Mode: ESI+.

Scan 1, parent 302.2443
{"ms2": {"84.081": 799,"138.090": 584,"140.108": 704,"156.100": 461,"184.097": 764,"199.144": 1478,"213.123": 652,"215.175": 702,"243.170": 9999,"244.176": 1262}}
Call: Losses from the precursor: C3H9N to 243.170. Fragments: 243.170 C12H23N2O3+, 215.175 C11H23N2O2+, 199.144 C10H19N2O2+, 156.100 C8H14NO2+, 138.090 C8H12NO+, 84.081 C5H10N+. Tentative composition C15H32N3O3+. Elutes at 14 s.

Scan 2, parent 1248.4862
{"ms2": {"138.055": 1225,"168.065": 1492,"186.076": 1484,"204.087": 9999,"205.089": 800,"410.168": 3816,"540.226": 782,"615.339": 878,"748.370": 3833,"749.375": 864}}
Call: Small ions: 168.065 C8H10NO3+, 138.055 C7H8NO2+. Elutes at 167 s.

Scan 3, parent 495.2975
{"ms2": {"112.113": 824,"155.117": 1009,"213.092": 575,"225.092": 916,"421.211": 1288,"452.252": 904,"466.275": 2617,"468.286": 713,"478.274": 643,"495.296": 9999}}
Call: Losses from the precursor: HCN to 468.286. Assigned ions: 468.286 C27H38N3O4+, 452.252 C26H34N3O4+, 421.211 C25H29N2O4+, 155.117 C8H15N2O+. C28H39N4O4+; most likely C28H38N4O4 as [M+H]+. No structure assigned. Elutes at 171 s.

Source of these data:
Organism or sample type: Mus musculus
MS platform: maXis
Latitude and longitude as deposited: 34.15 N, 118.14 W
Time: pre-injection day 1
Method: C18 UHPLC maXis positive
Genotype: TH-Cre
Material: fecal pellet
Extract: 50% methanol
Treatment: DREADD stimulation
Project: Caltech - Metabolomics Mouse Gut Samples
Tags: mouse, fecal, cecum
MassIVE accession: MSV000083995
